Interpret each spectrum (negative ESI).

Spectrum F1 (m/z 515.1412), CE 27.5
67.0190 [4%] | 71.0138 [4%] | 79.9575 [17%] | 85.0298 [4%] | 93.0347 [24%] "C6H5O-" | 95.9525 [5%] | 96.9602 [62%] | 110.9761 [4%] | 111.0454 [5%] "C6H7O2-" | 135.0454 [79%] "C8H7O2-"
137.0247 [5%] "C7H5O3-" | 155.0350 [4%] "C7H7O4-" | 161.0246 [6%] "C9H5O3-" | 173.0457 [51%] "C7H9O5-" | 179.0351 [100%] "C9H7O4-" | 191.0563 [30%] "C7H11O6-" | 341.0878 [54%] "C15H17O9-" | 353.0876 [8%] "C16H17O9-"
Assignment: Composition C22H27O14-; not identified further. (p = 1.00).

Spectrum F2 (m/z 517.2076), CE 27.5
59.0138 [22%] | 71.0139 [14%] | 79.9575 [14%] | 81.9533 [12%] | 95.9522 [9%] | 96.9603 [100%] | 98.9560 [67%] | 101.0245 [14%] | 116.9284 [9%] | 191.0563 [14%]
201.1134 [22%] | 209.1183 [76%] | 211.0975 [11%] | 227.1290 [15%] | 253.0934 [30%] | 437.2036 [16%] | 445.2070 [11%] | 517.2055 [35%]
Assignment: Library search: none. No formula scored well. Fragments with one fitting formula: 101.0245 C4H5O3-, 71.0139 C3H3O2-, 59.0138 C2H3O2-.

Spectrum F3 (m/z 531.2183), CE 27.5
93.0347 [4%] "C6H5O-" | 248.0841 [8%] "C17H12O2-•" | 249.0928 [6%] "C17H13O2-" | 250.0998 [12%] "C17H14O2-•" | 251.1078 [13%] "C17H15O2-" | 261.0926 [4%] "C18H13O2-" | 263.1073 [8%] | 384.1377 [5%] "C25H20O4-•" | 457.1801 [6%] | 458.1884 [6%]
471.1974 [4%] "C33H27O3-" | 472.2033 [4%] | 487.2287 [41%] "C34H31O3-" | 495.1973 [4%] "C35H27O3-" | 497.1737 [6%] | 498.1840 [12%] "C34H26O4-•" | 513.2073 [28%] "C35H29O4-" | 531.2189 [100%] "C35H31O5- (precursor)"
Assignment: Ion formula probably C35H31O5-. (p = 0.85).

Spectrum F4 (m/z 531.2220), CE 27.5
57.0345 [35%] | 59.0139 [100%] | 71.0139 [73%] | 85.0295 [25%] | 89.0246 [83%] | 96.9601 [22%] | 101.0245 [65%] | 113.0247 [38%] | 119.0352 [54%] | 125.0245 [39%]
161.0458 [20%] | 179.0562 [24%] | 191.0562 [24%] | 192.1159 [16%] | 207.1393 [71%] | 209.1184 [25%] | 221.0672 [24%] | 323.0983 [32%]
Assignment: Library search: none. Ranked ion formulas (unconfirmed): C21H40O13P- (score 0.68, explains 96%). Under C21H40O13P-: peaks explained: 323.0983 C12H19O10-, 221.0672 C8H13O7-, 209.1184 C12H17O3-, 207.1393 C13H19O2-, 191.0562 C7H11O6-, 179.0562 C6H11O6-, 161.0458 C6H9O5-, 125.0245 C6H5O3-, 119.0352 C4H7O4-, 113.0247 C5H5O3-, 101.0245 C4H5O3-, 89.0246 C3H5O3-, 85.0295 C4H5O2-, 71.0139 C3H3O2-, 59.0139 C2H3O2-, 57.0345 C3H5O-.

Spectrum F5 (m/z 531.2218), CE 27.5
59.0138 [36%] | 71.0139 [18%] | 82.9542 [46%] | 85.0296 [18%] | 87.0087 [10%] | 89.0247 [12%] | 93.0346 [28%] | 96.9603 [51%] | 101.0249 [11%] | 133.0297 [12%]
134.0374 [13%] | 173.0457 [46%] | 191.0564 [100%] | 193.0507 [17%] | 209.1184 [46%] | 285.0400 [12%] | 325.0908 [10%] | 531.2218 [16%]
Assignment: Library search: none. No formula scored well. Fragments with one fitting formula: 173.0457 C7H9O5-, 101.0249 C4H5O3-, 93.0346 C6H5O-, 89.0247 C3H5O3-, 87.0087 C3H3O3-, 85.0296 C4H5O2-, 71.0139 C3H3O2-, 59.0138 C2H3O2-.

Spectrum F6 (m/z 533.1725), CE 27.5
85.0296 [8%] "C4H5O2-" | 87.0091 [3%] | 93.0344 [3%] | 127.0400 [2%] | 191.0563 [100%] "C7H11O6-" | 192.0601 [2%]
Assignment: Ion formula probably C19H33O17-. (p = 0.82).

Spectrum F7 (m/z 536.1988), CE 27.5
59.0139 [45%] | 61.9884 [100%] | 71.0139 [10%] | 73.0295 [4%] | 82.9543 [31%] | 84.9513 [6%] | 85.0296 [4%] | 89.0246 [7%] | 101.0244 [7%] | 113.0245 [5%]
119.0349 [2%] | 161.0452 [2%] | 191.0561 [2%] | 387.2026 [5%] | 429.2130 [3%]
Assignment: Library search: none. No formula scored well. Fragments with one fitting formula: 113.0245 C5H5O3-, 101.0244 C4H5O3-, 89.0246 C3H5O3-, 71.0139 C3H3O2-, 59.0139 C2H3O2-.

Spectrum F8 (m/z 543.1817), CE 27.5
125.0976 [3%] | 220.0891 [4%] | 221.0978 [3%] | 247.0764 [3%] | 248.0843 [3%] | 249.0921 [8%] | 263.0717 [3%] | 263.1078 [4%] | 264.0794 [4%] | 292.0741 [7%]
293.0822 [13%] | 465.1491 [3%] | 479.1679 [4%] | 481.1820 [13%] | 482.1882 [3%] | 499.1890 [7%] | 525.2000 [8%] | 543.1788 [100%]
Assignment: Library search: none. No formula scored well. Fragments with one fitting formula: 125.0976 C8H13O-.

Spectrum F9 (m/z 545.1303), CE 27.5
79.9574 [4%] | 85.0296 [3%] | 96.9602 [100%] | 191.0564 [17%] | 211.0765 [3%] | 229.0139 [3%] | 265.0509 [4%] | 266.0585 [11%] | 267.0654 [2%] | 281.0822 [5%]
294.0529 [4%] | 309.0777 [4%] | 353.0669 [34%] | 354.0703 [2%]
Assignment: C26H25O13-; most likely C26H26O13 as [M-H]-. No structure assigned. Some main peaks are unassigned, so the spectrum may be mixed.

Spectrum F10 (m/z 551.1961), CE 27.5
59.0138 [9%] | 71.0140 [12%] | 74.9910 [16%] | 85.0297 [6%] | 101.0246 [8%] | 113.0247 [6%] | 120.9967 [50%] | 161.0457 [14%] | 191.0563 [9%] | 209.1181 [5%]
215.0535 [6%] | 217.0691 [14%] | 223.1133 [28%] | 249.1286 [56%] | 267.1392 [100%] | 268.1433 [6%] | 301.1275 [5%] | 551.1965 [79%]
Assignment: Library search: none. Ranked ion formulas (unconfirmed): C27H35O10S- (score 0.15, explains 94%). Fragments with one fitting formula: 161.0457 C6H9O5-, 113.0247 C5H5O3-, 101.0246 C4H5O3-, 85.0297 C4H5O2-, 71.0140 C3H3O2-, 59.0138 C2H3O2-.

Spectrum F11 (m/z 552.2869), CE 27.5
78.9592 [7%] | 242.0800 [3%] | 277.2174 [100%] "C18H29O2-" | 278.2205 [6%] | 502.2944 [36%] | 503.2977 [3%]
Assignment: Tentatively the lipid LPC 18:3 (C26H48NO7P, [M+Cl]-). (p = 0.60).

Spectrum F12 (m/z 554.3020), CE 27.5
78.9591 [24%] | 152.9960 [2%] | 168.0427 [3%] | 224.0694 [8%] | 242.0795 [2%] | 279.2331 [100%] "C18H31O2-" | 280.2364 [6%] | 504.3100 [69%] | 505.3134 [5%]
Assignment: Likely the lipid LPC 18:2 (C26H50NO7P, [M+Cl]-). (p = 0.71).

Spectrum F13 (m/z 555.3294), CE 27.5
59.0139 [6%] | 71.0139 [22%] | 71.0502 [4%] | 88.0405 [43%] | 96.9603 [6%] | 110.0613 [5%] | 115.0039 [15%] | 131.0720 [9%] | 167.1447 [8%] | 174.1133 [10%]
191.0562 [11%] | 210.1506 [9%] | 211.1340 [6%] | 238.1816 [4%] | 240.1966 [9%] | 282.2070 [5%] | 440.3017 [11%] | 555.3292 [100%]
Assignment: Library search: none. No formula scored well. Fragments with one fitting formula: 167.1447 C11H19O-, 131.0720 C6H11O3-, 115.0039 C4H3O4-, 110.0613 C6H8NO-, 88.0405 C3H6NO2-, 71.0502 C4H7O-, 71.0139 C3H3O2-, 59.0139 C2H3O2-.

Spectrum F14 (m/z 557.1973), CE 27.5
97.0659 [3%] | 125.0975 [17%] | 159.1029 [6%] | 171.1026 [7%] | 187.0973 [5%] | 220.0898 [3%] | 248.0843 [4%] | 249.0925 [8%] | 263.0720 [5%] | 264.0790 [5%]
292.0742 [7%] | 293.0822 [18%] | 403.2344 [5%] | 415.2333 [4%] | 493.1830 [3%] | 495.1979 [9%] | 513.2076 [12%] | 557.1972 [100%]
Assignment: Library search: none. No formula scored well. Losses from the precursor: CO2 to 513.2076, CH2O2 + H2O to 493.1830. Fragments with one fitting formula: 171.1026 C9H15O3-, 159.1029 C8H15O3-, 125.0975 C8H13O-, 97.0659 C6H9O-.

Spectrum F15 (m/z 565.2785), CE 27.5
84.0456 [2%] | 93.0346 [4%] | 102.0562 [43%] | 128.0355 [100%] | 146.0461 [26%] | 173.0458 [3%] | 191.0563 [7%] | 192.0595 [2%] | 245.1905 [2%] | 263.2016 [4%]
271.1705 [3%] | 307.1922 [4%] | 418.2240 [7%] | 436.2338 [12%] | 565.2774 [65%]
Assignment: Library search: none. Ranked ion formulas (unconfirmed): C28H41N2O10- (score 0.25, explains 86%). Fragments with one fitting formula: 146.0461 C5H8NO4-, 128.0355 C5H6NO3-, 102.0562 C4H8NO2-.

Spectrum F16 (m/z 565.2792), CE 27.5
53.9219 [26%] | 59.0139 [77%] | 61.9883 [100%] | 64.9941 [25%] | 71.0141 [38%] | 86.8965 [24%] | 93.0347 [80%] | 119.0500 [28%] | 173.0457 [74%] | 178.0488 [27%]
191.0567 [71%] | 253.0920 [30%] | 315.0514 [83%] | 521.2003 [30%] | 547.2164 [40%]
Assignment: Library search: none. No formula scored well. Fragments with one fitting formula: 93.0347 C6H5O-, 71.0141 C3H3O2-, 59.0139 C2H3O2-.

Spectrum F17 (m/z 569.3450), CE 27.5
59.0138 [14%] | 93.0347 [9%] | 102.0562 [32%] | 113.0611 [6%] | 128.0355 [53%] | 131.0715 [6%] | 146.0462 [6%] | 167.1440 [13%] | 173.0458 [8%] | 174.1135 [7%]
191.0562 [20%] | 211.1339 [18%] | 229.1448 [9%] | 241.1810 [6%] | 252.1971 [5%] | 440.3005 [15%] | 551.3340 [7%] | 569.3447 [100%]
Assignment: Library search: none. Ranked ion formulas (unconfirmed): C29H49N2O9- (score 0.83, explains 94%). Top candidate: [M-H]- of C29H50N2O9. Under C29H49N2O9-: peaks explained: 551.3340 C29H47N2O8-, 252.1971 C15H26NO2-, 241.1810 C14H25O3-, 229.1448 C12H21O4-, 211.1339 C12H19O3-, 191.0562 C7H11O6-, 174.1135 C8H16NO3-, 173.0458 C7H9O5-, 167.1440 C11H19O-, 146.0462 C5H8NO4-, 131.0715 C6H11O3-, 128.0355 C5H6NO3-, 113.0611 C6H9O2-, 102.0562 C4H8NO2-, 93.0347 C6H5O-, 59.0138 C2H3O2-.

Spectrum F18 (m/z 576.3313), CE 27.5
59.0139 [26%] "C2H3O2-" | 61.9884 [4%] | 78.9591 [27%] "O3P-" | 152.9960 [4%] | 168.0432 [4%] "C4H11NO4P-" | 224.0695 [11%] "C7H15NO5P-" | 242.0798 [3%] | 277.2174 [100%] "C18H29O2-" | 278.2211 [6%] | 502.2944 [70%] "C25H45NO7P-"
503.2981 [6%]
Assignment: C28H51NO9P-; most likely C26H48NO7P as [M+CH3COO]-. No structure assigned. (p = 0.85).

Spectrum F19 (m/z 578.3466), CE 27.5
59.0139 [23%] "C2H3O2-" | 78.9591 [21%] "O3P-" | 78.9860 [2%] | 79.9573 [3%] | 80.9653 [17%] | 94.9809 [3%] | 152.9967 [4%] | 164.9863 [2%] | 168.0437 [3%] | 224.0697 [8%] "C7H15NO5P-"
225.0074 [3%] | 242.0803 [3%] | 279.2331 [100%] "C18H31O2-" | 280.2370 [5%] | 504.3102 [61%] "C25H47NO7P-" | 505.3120 [5%]
Assignment: Tentatively the lipid LPC 18:2 (C26H50NO7P, [M+CH3COO]-). (p = 0.50).

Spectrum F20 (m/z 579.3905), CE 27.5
71.0503 [5%] "C4H7O-" | 97.0295 [3%] | 97.0661 [5%] "C6H9O-" | 99.0089 [19%] "C4H3O3-" | 123.0817 [3%] | 125.0973 [11%] "C8H13O-" | 163.1131 [11%] "C11H15O-" | 181.1236 [20%] "C11H17O2-" | 199.1341 [40%] "C11H19O3-" | 207.1026 [31%] "C12H15O3-"
225.1134 [78%] "C12H17O4-" | 226.1163 [3%] | 243.1236 [19%] "C12H19O5-" | 279.2331 [81%] "C18H31O2-" | 280.2372 [6%] | 299.1499 [10%] "C15H23O6-" | 317.1608 [26%] "C15H25O7-" | 579.3904 [100%] "C33H55O8- (precursor)"
Assignment: Ion formula probably C33H55O8-.

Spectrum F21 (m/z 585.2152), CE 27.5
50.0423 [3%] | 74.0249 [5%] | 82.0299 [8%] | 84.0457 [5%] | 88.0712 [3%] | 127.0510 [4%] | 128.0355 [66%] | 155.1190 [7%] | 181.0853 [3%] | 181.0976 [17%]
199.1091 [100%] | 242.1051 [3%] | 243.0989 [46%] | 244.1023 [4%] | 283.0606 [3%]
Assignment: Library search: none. No formula scored well. Fragments with one fitting formula: 155.1190 C8H15N2O-, 128.0355 C5H6NO3-, 82.0299 C4H4NO-, 74.0249 C2H4NO2-.

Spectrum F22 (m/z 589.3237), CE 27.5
59.0139 [17%] "C2H3O2-" | 61.9883 [10%] | 71.0138 [5%] "C3H3O2-" | 89.0246 [4%] "C3H5O3-" | 101.0246 [5%] "C4H5O3-" | 113.0245 [3%] | 161.0458 [2%] | 171.1033 [9%] "C9H15O3-" | 183.1395 [9%] "C11H19O2-" | 191.0561 [3%]
195.1392 [3%] | 199.0969 [2%] | 211.1337 [3%] | 223.1343 [4%] | 253.0933 [22%] "C9H17O8-" | 275.2023 [8%] "C18H27O2-" | 293.2126 [100%] "C18H29O3-" | 294.2168 [8%]
Assignment: Tentatively the lipid MGMG 19:3;O (C28H48O10, [M+HCOO]-). (p = 0.53).

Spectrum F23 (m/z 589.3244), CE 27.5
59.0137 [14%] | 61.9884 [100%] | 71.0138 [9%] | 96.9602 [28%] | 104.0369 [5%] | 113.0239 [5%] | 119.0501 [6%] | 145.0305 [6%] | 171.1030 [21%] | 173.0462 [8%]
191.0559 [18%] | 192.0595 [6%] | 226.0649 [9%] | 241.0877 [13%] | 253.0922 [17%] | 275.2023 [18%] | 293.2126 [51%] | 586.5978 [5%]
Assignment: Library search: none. No formula scored well. Fragments with one fitting formula: 173.0462 C7H9O5-, 171.1030 C9H15O3-, 119.0501 C8H7O-, 71.0138 C3H3O2-, 59.0137 C2H3O2-.

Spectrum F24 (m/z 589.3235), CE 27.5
59.0138 [19%] "C2H3O2-" | 61.9883 [9%] | 71.0139 [5%] "C3H3O2-" | 89.0248 [4%] "C3H5O3-" | 96.9602 [5%] | 101.0246 [4%] | 171.1027 [4%] | 235.1704 [10%] "C15H23O2-" | 253.0932 [25%] "C9H17O8-" | 275.2017 [15%] "C18H27O2-"
293.2126 [100%] "C18H29O3-" | 294.2153 [6%]
Assignment: Tentatively the lipid MGMG 19:3;O (C28H48O10, [M+HCOO]-). (p = 0.54).

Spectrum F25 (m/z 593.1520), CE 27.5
96.9602 [20%] | 107.0140 [2%] | 133.0296 [8%] "C8H5O2-" | 151.0039 [5%] | 175.0399 [3%] | 191.0564 [5%] "C7H11O6-" | 199.0404 [2%] | 284.0328 [5%] | 285.0407 [100%] "C15H9O6-" | 286.0442 [5%]
299.0562 [5%] "C16H11O6-" | 593.1518 [3%] "C27H29O15- (precursor)"
Assignment: [M-H]- of C27H30O15; a weak lead is Veronicastroside, CC1OC(OC2C(Oc3cc(O)c4c(=O)cc(-c5ccc(O)c(O)c5)oc4c3)OC(CO)C(O)C2O)C(O)C(O)C1O or something close to it. (p = 0.57).
Structure candidates for C27H30O15 [M-H]-, most likely first: Veronicastroside, CC1OC(OC2C(Oc3cc(O)c4c(=O)cc(-c5ccc(O)c(O)c5)oc4c3)OC(CO)C(O)C2O)C(O)C(O)C1O 57% | none of these 43%

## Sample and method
Species named by the depositors: Juncus setchuensis
Acquired on: Q Exactive
Project: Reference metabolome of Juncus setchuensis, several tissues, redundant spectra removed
